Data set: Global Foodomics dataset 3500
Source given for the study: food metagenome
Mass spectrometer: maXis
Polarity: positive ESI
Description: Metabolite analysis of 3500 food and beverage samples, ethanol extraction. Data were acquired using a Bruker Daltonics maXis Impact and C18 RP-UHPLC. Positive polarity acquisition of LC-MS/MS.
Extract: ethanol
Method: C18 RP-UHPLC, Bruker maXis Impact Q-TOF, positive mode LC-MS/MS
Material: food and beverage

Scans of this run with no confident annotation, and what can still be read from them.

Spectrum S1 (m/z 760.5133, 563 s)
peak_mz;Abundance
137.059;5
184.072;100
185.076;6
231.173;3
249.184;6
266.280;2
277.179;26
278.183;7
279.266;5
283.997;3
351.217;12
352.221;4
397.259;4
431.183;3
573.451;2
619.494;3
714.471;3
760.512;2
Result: Probably PS 34:2, C40H74NO10P, as [M+H]+. (p = 0.78).
Peak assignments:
- m/z 760.512 C40H75NO10P+ precursor
- m/z 351.217 C23H29NO2+•
- m/z 279.266 C19H35O+
- m/z 277.179 C17H25O3+
- m/z 249.184 C16H25O2+
- m/z 184.072 C5H15NO4P+
- m/z 137.059 C8H9O2+

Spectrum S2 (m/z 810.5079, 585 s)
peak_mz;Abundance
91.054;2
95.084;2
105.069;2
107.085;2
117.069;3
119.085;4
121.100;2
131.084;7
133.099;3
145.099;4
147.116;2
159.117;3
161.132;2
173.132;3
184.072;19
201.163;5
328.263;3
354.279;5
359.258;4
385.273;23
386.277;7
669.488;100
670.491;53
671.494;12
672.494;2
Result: Ion formula C47H73NO8P+; adduct and structure open.

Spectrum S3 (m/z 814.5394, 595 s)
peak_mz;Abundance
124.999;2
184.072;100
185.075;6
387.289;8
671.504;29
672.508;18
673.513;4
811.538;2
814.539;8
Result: Best ion formula, uncertain: C47H77NO8P+. (p = 0.67).
Peak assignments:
- m/z 672.508 C41H71NO4P+
- m/z 184.072 C5H15NO4P+

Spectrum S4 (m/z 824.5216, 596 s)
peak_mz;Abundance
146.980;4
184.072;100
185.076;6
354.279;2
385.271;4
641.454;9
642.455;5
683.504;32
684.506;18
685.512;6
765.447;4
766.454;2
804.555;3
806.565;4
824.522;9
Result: Best ion formula, uncertain: C46H76NNaO8P+. This scan alone may not settle the call. (p = 0.81).
Peak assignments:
- m/z 824.522 C46H76NNaO8P+ precursor
- m/z 146.980 C2H5NaO4P+

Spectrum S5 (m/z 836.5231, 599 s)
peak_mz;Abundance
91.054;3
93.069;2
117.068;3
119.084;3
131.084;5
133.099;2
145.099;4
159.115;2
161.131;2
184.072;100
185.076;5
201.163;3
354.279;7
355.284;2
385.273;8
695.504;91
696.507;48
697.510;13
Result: Best ion formula, uncertain: C49H75NO8P+. (p = 0.88).
Peak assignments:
- m/z 696.507 C43H71NO4P+
- m/z 354.279 C24H36NO+
- m/z 184.072 C5H15NO4P+
- m/z 131.084 C10H11+

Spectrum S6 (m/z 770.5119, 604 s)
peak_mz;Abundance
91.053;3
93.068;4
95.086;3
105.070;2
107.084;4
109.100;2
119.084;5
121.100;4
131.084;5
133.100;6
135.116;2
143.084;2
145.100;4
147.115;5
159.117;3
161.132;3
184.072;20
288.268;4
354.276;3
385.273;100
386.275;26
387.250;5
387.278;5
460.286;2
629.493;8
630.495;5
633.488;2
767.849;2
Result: Best ion formula, uncertain: C45H73NO7P+. Likely class: Glycerophospholipids. (p = 0.86).
Peak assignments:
- m/z 630.495 C39H69NO3P+
- m/z 288.268 C20H34N+
- m/z 184.072 C5H15NO4P+
- m/z 147.115 C11H15+
- m/z 133.100 C10H13+
- m/z 131.084 C10H11+
- m/z 121.100 C9H13+
- m/z 119.084 C9H11+

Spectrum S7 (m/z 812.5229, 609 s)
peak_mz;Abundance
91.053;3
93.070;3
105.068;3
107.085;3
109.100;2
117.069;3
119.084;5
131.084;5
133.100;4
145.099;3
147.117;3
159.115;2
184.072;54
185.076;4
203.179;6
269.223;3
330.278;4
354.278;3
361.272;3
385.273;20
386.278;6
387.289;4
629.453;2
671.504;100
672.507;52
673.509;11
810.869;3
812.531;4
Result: Ion formula C47H75NO8P+; adduct and structure open. Likely class: Glycerophospholipids. (p = 0.99).
Peak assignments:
- m/z 672.507 C41H71NO4P+
- m/z 385.273 C25H37O3+
- m/z 330.278 C22H36NO+
- m/z 203.179 C15H23+
- m/z 184.072 C5H15NO4P+
- m/z 133.100 C10H13+
- m/z 131.084 C10H11+
- m/z 119.084 C9H11+

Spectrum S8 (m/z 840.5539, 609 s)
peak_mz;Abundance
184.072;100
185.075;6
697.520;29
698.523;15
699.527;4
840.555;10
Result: Best ion formula, uncertain: C49H79NO8P+. Likely class: Glycerophospholipids. (p = 0.86).
Peak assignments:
- m/z 840.555 C49H79NO8P+ precursor
- m/z 698.523 C43H73NO4P+
- m/z 184.072 C5H15NO4P+

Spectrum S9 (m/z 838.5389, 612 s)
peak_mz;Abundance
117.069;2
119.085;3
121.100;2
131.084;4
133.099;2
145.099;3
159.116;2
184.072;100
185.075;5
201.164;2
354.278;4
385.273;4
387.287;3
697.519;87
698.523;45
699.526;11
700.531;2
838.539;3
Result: Best ion formula, uncertain: C49H77NO8P+. (p = 0.57).
Peak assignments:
- m/z 838.539 C49H77NO8P+ precursor
- m/z 698.523 C43H73NO4P+
- m/z 354.278 C24H36NO+
- m/z 184.072 C5H15NO4P+
- m/z 131.084 C10H11+

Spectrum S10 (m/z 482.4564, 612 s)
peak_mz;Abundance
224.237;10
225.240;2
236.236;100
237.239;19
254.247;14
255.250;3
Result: Probably Cer 30:1;O2, C30H59NO3, as [M+H]+. (p = 0.76).
Peak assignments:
- m/z 254.247 C16H32NO+
- m/z 236.236 C16H30N+
- m/z 224.237 C15H30N+

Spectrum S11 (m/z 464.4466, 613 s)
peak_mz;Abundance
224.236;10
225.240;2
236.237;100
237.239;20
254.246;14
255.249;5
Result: Tentatively the lipid Cer 30:1;O2 (C30H59NO3, [M+H-H2O]+). (p = 0.69).
Peak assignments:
- m/z 254.246 C16H32NO+
- m/z 236.237 C16H30N+
- m/z 224.236 C15H30N+

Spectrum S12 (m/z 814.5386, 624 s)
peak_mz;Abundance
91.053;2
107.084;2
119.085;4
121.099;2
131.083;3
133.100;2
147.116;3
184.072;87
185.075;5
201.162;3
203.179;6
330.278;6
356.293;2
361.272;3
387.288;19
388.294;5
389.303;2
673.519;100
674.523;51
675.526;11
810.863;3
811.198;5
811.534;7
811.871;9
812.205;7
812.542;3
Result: Ion formula C47H77NO8P+; adduct and structure open. Likely class: Glycerophospholipids. (p = 0.99).
Peak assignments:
- m/z 674.523 C41H73NO4P+
- m/z 387.288 C25H39O3+
- m/z 330.278 C22H36NO+
- m/z 203.179 C15H23+
- m/z 184.072 C5H15NO4P+
- m/z 119.085 C9H11+

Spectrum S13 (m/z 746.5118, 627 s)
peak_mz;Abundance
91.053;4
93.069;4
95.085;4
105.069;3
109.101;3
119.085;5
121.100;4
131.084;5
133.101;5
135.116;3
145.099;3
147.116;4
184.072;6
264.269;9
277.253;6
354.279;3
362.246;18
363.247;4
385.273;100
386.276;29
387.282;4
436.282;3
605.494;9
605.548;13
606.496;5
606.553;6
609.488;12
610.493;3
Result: Best ion formula, uncertain: C43H73NO7P+. Likely class: Glycerophospholipids. (p = 0.87).
Peak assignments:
- m/z 606.496 C37H69NO3P+
- m/z 362.246 C25H32NO+
- m/z 184.072 C5H15NO4P+
- m/z 147.116 C11H15+
- m/z 133.101 C10H13+
- m/z 131.084 C10H11+
- m/z 119.085 C9H11+
- m/z 95.085 C7H11+
- m/z 93.069 C7H9+

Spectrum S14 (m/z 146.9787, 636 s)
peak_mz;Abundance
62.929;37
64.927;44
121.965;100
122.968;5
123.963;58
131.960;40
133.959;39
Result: Reads as inorganic or metal-containing ion. (p = 0.80)

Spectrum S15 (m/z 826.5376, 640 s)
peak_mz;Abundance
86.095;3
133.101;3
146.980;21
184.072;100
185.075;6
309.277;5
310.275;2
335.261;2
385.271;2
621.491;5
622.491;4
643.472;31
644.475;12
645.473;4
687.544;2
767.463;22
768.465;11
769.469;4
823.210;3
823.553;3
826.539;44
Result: Best ion formula, uncertain: C46H78NNaO8P+. This ion alone may not settle the call. (p = 0.83).
Peak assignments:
- m/z 826.539 C46H78NNaO8P+ precursor
- m/z 621.491 C36H71NaO4P+
- m/z 146.980 C2H5NaO4P+

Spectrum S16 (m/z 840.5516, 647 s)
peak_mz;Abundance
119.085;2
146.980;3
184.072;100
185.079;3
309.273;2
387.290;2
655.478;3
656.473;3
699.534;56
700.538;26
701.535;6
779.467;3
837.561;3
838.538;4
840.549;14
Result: Ion formula C49H79NO8P+; adduct and structure open. Likely class: Glycerophospholipids. This scan alone may not settle the call. (p = 0.97).
Peak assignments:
- m/z 840.549 C49H79NO8P+ precursor
- m/z 184.072 C5H15NO4P+

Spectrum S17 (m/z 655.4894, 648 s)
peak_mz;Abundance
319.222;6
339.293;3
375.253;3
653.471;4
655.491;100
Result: Best ion formula, uncertain: C39H68NaO6+. This scan alone may not settle the call.

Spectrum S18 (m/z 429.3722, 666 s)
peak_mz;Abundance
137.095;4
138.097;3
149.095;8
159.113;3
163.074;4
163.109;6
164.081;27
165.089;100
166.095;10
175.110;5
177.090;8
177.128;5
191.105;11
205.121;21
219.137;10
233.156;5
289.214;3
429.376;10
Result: Ion C29H49O2+, likely [M+H]+ of C29H48O2; structure open. Likely class: Prenol lipids. (p = 0.73).
Chance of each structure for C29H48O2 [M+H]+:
- 30% C=C(C)CCCC(C)CCCC(C)CCCC1(C)CCc2c(C)c(O)c(C)c(C)c2O1
- 3% C=C(C)C(CCC(C)CCCC(C)C)CCC1(C)CCc2c(C)c(O)c(C)c(C)c2O1
- 67% something else
Peak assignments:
- m/z 219.137 C14H19O2+
- m/z 205.121 C13H17O2+
- m/z 191.105 C12H15O2+
- m/z 177.090 C11H13O2+
- m/z 175.110 C12H15O+
- m/z 165.089 C10H13O2+
- m/z 164.081 C10H12O2+•
- m/z 163.074 C10H11O2+
- m/z 149.095 C10H13O+
- m/z 137.095 C9H13O+

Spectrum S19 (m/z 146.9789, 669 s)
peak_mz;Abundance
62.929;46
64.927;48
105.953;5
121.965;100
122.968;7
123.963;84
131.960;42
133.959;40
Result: Reads as inorganic or metal-containing ion. (p = 0.80)
